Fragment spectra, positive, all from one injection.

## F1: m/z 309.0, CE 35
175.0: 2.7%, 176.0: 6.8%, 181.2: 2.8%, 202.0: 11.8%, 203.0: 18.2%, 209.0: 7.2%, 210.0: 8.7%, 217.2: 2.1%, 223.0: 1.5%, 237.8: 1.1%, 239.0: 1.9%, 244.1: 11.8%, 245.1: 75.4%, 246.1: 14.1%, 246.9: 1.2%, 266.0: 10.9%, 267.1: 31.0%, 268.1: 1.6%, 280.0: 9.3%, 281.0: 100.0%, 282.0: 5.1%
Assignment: Reads as inorganic or metal-containing ion. This scan alone may not settle the call. Eluted at 3376 s.

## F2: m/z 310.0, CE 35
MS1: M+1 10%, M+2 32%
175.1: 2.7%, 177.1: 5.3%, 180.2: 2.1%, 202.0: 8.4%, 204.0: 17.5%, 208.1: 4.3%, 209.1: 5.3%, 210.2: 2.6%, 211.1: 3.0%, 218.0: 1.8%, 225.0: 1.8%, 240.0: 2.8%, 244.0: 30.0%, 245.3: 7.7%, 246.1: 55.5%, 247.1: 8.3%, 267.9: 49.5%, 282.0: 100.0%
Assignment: Reads as inorganic or metal-containing ion. This scan alone may not settle the call. Eluted at 3377 s.

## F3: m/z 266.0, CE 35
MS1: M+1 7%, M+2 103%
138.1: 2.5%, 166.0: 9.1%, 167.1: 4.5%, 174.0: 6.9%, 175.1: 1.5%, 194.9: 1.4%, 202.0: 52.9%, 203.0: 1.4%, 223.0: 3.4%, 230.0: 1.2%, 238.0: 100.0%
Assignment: Reads as inorganic or metal-containing ion. This scan alone may not settle the call. Eluted at 3377 s.

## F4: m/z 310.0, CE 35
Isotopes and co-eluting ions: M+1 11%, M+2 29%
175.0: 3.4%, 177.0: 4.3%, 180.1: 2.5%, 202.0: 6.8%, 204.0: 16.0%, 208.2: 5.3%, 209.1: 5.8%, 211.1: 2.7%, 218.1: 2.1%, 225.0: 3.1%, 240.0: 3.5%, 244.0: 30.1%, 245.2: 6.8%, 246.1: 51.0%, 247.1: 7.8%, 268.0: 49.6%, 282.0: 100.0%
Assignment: Reads as inorganic or metal-containing ion. This scan alone may not settle the call. Eluted at 3378 s.

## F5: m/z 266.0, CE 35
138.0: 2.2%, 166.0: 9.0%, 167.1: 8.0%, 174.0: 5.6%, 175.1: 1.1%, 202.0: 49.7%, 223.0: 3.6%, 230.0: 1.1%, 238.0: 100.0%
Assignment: Reads as inorganic or metal-containing ion. This scan alone may not settle the call. Eluted at 3379 s.

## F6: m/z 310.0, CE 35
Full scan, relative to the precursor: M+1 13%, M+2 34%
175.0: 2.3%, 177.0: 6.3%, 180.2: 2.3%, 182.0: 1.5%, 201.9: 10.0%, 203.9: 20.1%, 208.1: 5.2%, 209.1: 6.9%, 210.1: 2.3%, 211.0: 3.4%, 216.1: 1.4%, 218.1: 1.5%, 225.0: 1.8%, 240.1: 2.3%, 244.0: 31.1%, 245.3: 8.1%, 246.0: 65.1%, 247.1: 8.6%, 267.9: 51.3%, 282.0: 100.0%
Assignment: Reads as inorganic or metal-containing ion. This scan alone may not settle the call. Eluted at 3380 s.

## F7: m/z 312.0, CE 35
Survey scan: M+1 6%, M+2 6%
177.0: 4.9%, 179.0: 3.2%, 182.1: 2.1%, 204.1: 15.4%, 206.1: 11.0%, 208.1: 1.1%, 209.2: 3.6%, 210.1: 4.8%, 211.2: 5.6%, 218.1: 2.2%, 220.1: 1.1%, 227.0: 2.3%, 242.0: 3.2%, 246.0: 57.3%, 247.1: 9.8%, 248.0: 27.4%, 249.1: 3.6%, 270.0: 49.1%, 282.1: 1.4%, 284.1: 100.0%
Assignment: Reads as inorganic or metal-containing ion. This scan alone may not settle the call. Eluted at 3381 s.

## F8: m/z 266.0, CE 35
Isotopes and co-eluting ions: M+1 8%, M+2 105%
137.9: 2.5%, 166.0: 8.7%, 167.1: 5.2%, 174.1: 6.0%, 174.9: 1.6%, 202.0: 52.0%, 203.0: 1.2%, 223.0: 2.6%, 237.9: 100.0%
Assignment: Reads as inorganic or metal-containing ion. This scan alone may not settle the call. Eluted at 3381 s.

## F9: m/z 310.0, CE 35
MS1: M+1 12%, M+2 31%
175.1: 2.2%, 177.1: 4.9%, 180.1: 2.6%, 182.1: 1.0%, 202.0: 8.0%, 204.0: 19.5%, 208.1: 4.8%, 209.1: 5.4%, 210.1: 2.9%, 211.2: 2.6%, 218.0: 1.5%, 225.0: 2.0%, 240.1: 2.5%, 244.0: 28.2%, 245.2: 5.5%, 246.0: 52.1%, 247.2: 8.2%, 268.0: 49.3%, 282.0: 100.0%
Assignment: Reads as inorganic or metal-containing ion. This scan alone may not settle the call. Eluted at 3382 s.

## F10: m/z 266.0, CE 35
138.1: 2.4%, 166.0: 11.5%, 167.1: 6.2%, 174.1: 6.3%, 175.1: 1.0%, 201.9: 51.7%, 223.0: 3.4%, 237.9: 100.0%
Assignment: Reads as inorganic or metal-containing ion. This scan alone may not settle the call. Eluted at 3383 s.

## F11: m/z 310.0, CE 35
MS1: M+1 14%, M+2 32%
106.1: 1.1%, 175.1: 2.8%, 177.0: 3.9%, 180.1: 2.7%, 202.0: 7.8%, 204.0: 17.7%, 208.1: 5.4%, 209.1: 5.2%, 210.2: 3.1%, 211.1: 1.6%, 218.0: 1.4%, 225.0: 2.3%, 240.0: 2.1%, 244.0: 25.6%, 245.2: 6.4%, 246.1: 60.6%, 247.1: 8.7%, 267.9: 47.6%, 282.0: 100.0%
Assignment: Reads as inorganic or metal-containing ion. This scan alone may not settle the call. Eluted at 3383 s.

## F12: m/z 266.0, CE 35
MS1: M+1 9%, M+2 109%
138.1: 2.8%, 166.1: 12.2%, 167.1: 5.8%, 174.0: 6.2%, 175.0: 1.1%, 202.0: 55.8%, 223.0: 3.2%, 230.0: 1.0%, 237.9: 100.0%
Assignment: Reads as inorganic or metal-containing ion. This scan alone may not settle the call. Eluted at 3384 s.

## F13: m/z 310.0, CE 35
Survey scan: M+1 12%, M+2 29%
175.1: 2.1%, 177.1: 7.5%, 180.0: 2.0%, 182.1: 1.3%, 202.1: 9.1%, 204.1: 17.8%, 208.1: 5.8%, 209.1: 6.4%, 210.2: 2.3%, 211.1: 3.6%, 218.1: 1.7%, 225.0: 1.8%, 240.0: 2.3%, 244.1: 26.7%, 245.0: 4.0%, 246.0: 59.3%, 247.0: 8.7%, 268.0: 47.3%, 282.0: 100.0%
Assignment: Reads as inorganic or metal-containing ion. This scan alone may not settle the call. Eluted at 3385 s.

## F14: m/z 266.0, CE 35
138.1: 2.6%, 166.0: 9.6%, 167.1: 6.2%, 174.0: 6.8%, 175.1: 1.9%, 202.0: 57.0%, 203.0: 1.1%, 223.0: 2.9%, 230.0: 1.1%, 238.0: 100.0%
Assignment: Reads as inorganic or metal-containing ion. This scan alone may not settle the call. Eluted at 3386 s.

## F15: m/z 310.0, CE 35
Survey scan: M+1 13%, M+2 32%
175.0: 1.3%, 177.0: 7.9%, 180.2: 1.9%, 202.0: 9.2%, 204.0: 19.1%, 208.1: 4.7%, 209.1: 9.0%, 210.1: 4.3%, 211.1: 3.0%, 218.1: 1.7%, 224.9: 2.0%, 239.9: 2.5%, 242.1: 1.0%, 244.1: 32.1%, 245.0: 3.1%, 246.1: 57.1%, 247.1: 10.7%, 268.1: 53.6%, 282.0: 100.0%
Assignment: Reads as inorganic or metal-containing ion. This scan alone may not settle the call. Eluted at 3386 s.

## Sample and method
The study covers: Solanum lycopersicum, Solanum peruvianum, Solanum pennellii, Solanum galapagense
Mass spectrometer: LTQ-FT (Thermo Fisher Scientific)
This injection: tissue: fruit; cultivar: Furikoma; organism: Solanum lycopersicum
Data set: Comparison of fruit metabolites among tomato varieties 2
